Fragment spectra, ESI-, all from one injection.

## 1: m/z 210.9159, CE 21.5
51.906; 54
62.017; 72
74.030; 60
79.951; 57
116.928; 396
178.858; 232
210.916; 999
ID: Reads as inorganic or metal-containing ion. (p = 0.65). Observed at 38.8 min.

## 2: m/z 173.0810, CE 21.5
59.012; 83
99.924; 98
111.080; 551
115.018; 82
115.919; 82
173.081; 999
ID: Reads as inorganic or metal-containing ion. This scan alone may not settle the call. (p = 0.78). Observed at 38.8 min.

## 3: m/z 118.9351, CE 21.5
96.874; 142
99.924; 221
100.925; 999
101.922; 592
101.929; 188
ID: Reads as inorganic or metal-containing ion. This scan alone may not settle the call. (p = 0.78) The spectrum may be mixed. Observed at 38.8 min.

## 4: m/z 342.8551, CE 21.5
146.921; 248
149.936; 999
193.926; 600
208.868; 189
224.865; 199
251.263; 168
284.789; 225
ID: Reads as inorganic or metal-containing ion. (p = 0.80). Observed at 38.8 min.

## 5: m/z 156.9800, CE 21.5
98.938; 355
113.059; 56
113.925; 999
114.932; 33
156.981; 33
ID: Reads as inorganic or metal-containing ion. (p = 0.80). Observed at 38.8 min.

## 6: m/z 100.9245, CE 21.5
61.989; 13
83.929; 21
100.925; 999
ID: Reads as inorganic or metal-containing ion. This scan alone may not settle the call. (p = 0.78) The spectrum may be mixed. Observed at 38.8 min.

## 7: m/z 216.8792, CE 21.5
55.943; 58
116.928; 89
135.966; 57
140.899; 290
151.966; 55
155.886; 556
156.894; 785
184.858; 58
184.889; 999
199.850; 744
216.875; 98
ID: Reads as inorganic or metal-containing ion. (p = 0.80) The spectrum may be mixed. Observed at 38.8 min.

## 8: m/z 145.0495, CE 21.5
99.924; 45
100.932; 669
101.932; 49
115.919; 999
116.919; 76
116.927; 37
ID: Reads as inorganic or metal-containing ion. (p = 0.80) The spectrum may be mixed. Observed at 38.8 min.

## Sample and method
Source: Solanum lycopersicum
Mass spectrometer: Thermo Q Exactive Plus Orbitrap
Preparation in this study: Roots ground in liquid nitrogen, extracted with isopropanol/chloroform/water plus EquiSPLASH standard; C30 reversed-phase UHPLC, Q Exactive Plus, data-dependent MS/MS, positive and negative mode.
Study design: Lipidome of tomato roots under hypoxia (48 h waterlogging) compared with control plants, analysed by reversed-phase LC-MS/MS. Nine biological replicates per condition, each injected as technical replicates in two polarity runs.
This injection: material: roots; strain: Moneymaker; treatment: hypoxia (48 h waterlogging); extract: isopropanol/chloroform/methanol lipid extraction; method: C30 reversed phase, negative mode
Title: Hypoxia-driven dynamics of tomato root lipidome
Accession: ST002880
